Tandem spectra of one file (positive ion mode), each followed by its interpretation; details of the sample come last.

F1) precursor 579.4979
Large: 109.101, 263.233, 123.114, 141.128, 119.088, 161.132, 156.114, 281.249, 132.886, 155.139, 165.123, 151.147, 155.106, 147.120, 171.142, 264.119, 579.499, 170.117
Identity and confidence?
Ion formula probably C36H67O5+. Some main peaks are unassigned, so the spectrum may be mixed. tR 540 s.

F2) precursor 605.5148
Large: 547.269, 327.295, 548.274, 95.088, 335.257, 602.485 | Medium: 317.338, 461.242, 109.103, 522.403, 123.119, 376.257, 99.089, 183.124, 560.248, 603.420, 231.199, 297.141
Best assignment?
Ion formula probably C38H69O5+. Some main peaks are unassigned, so the spectrum may be mixed. tR 546 s.

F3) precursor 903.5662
Large: 593.276 [C35H37N4O5+], 885.555 [C55H73N4O6+], 592.274, 533.253, 534.255 [C30H36N3O6+], 594.287 [C37H40NO6+], 900.591, 886.549 | Medium: 309.132, 901.609, 364.162, 595.295 [C35H39N4O5+], 535.506, 887.546, 349.157, 365.184, 174.109, 521.215
Identity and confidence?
Ion formula probably C55H75N4O7+. This spectrum alone may not be enough to confirm it. (p = 0.57). tR 553 s.

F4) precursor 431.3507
Large: 167.071 [C9H11O3+], 151.076 [C9H11O2+], 165.092 [C10H13O2+], 165.055 [C9H9O3+] | Medium: 137.058, 207.104, 193.087 [C11H13O3+], 203.105 [C13H15O2+], 431.345, 217.124 [C14H17O2+], 189.090 [C12H13O2+], 192.078, 175.074 [C11H11O2+], 161.060 [C10H9O2+], 168.074, 221.118 [C13H17O3+], 177.087, 139.037
What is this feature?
Ion formula probably C28H47O3+. (p = 0.72). tR 554 s.
Candidates for C28H46O3 [M+H]+, with the chance of each: CC1=C(C)C2=C(CCC(C)(CCCC(C)CCCC(C)CCCC(C)C)O2)C(=O)C1=O 0.11 | CC(=CCC1=C(O)C(C)=C(C)C(=O)C1=O)CCCC(C)CCCC(C)CCCC(C)C 0.06 | Cc1c(O)cc2c(c1C)OC(C)(CCCC(C)CCCC(C)CCCC(C)C)CC2=O 0.05 | Cc1c(O)cc2c(c1C=O)OC(C)(CCCC(C)CCCC(C)CCCC(C)C)CC2 0.03 | none of these 0.75

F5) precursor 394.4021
Large: 312.328 [C20H42NO+], 394.405 [C26H52NO+ precursor] | Medium: 145.105, 313.329, 312.285, 213.204, 156.138 [C9H18NO+], 212.199 [C13H26NO+], 313.299, 130.156, 102.094 | Small: 303.158, 314.333, 159.119, 198.189, 240.761, 336.143, 184.167
Which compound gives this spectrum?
Ion formula probably C26H52NO+. This scan alone may not settle the call. (p = 0.80). tR 559 s.
Candidates for C26H51NO [M+H]+, with the chance of each: 2-cyclohexyl-N-ethyl-2-hexyldodecanamide, CCCCCCCCCCC(CCCCCC)(C(=O)NCC)C1CCCCC1 0.10 | N-octyloctadec-9-enamide, CCCCCCCCC=CCCCCCCCC(=O)NCCCCCCCC 0.05 | N,N-dibutyloctadec-9-enamide, CCCCCCCCC=CCCCCCCCC(=O)N(CCCC)CCCC 0.04 | N-butyldocos-13-enamide, CCCCCCCCC=CCCCCCCCCCCCC(=O)NCCCC 0.04 | none of these 0.77

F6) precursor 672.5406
Large: 213.077 [C10H13O5+] | Medium: 195.070, 137.130, 577.507, 261.225, 400.986, 313.260, 194.050, 575.486 [C33H67O7+], 155.007, 185.086, 135.117 [C10H15+], 191.146, 214.080, 636.459, 149.061 [C9H9O2+], 481.323, 403.311
Identity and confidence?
Ion formula probably C38H74NO8+. (p = 0.58). tR 563 s.

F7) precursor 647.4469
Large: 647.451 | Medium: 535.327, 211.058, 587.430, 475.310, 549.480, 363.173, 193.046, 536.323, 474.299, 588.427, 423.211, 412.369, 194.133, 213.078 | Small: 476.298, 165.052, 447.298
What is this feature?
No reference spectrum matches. Formula: undetermined. Neutral losses: C2H4O2 to 587.430. tR 567 s.

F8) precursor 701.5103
Large: 603.533 [C39H71O4+] | Medium: 604.538, 563.504 [C36H67O4+], 279.269 [C19H35O+], 155.008, 578.516, 135.114, 95.086 [C7H11+], 353.300, 605.526, 701.504 [C39H74O8P+ precursor], 698.480, 233.222, 265.255, 251.232, 604.463, 699.002, 380.308
Best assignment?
Likely formula C39H73O8P ([M+H]+, ion C39H74O8P+). Class: Glycerophospholipids. (p = 0.96). tR 568 s.

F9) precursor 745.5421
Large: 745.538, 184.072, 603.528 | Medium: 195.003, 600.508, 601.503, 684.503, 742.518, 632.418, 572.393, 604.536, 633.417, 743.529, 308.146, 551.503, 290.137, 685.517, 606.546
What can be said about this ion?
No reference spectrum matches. Formula: undetermined. Neutral losses: C2H4O2 to 685.517. tR 570 s.

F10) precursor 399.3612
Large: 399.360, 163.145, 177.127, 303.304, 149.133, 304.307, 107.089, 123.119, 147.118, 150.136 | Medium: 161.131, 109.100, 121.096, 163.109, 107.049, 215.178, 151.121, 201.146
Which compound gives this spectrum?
Ion formula probably C28H47O+. Some main peaks are unassigned, so the spectrum may be mixed. tR 577 s.

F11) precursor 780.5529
Large: 184.072 [C5H15NO4P+] | Medium: 575.420 [C35H60O4P+], 780.560, 617.545, 778.557, 185.074, 640.554 | Small: 575.501 [C37H67O4+], 439.219, 777.506, 778.603, 585.447, 777.689, 619.538, 253.018, 442.362, 525.352, 522.356
Annotation?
Likely formula C44H78NO8P ([M+H]+, ion C44H79NO8P+). Class: Glycerophospholipids. (p = 0.81). tR 581 s.

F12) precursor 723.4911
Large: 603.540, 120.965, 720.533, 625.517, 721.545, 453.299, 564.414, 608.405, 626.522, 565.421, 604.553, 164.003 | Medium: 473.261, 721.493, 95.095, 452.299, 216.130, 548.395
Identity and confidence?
Ion formula probably C39H73NaO8P+. This scan alone may not settle the call. tR 590 s.

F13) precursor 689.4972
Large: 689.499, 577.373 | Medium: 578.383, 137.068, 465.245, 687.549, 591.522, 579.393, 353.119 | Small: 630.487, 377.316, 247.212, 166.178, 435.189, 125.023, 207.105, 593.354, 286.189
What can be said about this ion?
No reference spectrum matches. Formula: undetermined. Neutral losses: H3PO4 to 591.522. tR 595 s.

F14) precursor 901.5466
Large: 593.278 [C35H37N4O5+], 594.289, 901.551 [C55H73N4O7+ precursor] | Medium: 592.265 [C37H38NO6+], 607.261, 533.245 [C34H33N2O4+], 594.235, 886.530, 163.112 [C11H15O+], 362.304 [C23H40NO2+], 575.277, 633.486, 591.285, 580.422, 577.282 [C35H37N4O4+], 184.069, 886.594, 156.076 [C6H10N3O2+]
Identity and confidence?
Ion formula probably C55H73N4O7+. Class: Tetrapyrroles and derivatives. (p = 0.63). tR 596 s.

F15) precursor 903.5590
Large: 591.266, 903.564 [C55H75N4O7+ precursor], 609.269 [C35H37N4O6+], 592.262, 885.555 [C55H73N4O6+], 608.260 [C37H38NO7+], 593.280 [C35H37N4O5+], 610.277 [C37H40NO7+] | Medium: 886.557, 549.250 [C33H33N4O4+], 531.236, 594.274, 575.277, 533.253, 592.212 [C34H30N3O7+], 901.569, 577.507, 867.540 [C55H71N4O5+]
What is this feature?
Ion formula probably C55H75N4O7+. Class: Tetrapyrroles and derivatives. (p = 0.58). tR 599 s.

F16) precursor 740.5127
Large: 599.505, 600.509 | Medium: 263.241, 164.009, 337.262, 411.369, 601.510, 195.004, 736.603, 600.424, 105.069 [C8H9+], 111.114, 299.057, 403.214, 281.134, 534.408 [C30H58NNaO3P+], 204.187, 121.096
Annotation?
A weak lead: PE 34:1, C39H76NO8P, [M+Na]+. Another ion of the same compound would help confirm this. (p = 0.60). tR 600 s.

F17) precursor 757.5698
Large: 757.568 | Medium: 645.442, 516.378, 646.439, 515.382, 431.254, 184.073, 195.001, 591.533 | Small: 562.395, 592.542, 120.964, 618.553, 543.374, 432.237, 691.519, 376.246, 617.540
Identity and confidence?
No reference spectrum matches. Formula: undetermined. tR 601 s.

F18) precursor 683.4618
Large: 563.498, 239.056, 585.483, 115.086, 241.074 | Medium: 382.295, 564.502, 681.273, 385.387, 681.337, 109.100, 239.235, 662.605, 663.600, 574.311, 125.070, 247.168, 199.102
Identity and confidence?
A weak lead: PA 33:1, C36H69O8P, [M+Na]+. tR 603 s.

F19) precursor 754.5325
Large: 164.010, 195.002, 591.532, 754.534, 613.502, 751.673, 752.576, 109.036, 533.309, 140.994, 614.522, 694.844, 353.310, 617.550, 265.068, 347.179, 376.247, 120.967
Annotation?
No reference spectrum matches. Tentative formulas, best first: C40H78NNaO8P+, score 0.12. tR 603 s.

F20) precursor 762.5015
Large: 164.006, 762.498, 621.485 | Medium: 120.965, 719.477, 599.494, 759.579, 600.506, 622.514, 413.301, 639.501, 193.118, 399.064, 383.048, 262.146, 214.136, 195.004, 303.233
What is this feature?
Ion formula probably C41H74NNaO8P+. tR 606 s.

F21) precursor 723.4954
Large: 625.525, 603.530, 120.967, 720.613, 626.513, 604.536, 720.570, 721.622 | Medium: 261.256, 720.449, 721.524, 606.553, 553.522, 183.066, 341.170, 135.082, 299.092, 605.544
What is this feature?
Ion formula probably C39H73NaO8P+. tR 613 s.

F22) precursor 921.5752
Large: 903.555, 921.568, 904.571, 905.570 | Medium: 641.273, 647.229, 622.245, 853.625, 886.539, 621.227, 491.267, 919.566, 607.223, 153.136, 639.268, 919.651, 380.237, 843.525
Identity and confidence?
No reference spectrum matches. Formula: undetermined. Neutral losses: H2O + NH3 to 886.539, C6H6 to 843.525. tR 613 s.

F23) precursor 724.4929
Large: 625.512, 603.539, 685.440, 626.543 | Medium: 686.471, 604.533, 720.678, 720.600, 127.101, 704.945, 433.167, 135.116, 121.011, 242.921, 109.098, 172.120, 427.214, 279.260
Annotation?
Ion formula probably C39H73NaO8P+. The selected precursor is its M+1 isotope peak. tR 641 s.

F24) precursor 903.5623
Large: 903.560 [C55H75N4O7+ precursor], 606.281 [C38H40NO6+], 520.245, 885.551 [C55H73N4O6+], 886.550 | Medium: 825.531 [C53H69N4O4+], 461.230, 703.347 [C42H47N4O6+], 887.570, 492.255 [C33H34NO3+], 460.222 [C27H30N3O4+], 575.261, 635.289 [C37H39N4O6+], 521.240, 548.263 [C32H38NO7+], 593.259, 493.254, 563.227 [C33H31N4O5+]
Best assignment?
Ion formula probably C55H75N4O7+. This spectrum alone may not be enough to confirm it. (p = 0.64). tR 644 s.

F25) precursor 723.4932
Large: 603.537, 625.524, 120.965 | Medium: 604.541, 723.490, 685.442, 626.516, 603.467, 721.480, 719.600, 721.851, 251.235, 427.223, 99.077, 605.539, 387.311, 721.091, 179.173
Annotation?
Likely the lipid PA 36:2 (C39H73O8P, [M+Na]+). tR 645 s.

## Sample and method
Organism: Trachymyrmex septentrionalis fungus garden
Acquired on: maXis
Material: fungus garden
Method: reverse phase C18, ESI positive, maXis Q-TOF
Latitude and longitude as deposited: 34.92 N, 79.35 W
Extract: dichloromethane-methanol 2:1
Dataset: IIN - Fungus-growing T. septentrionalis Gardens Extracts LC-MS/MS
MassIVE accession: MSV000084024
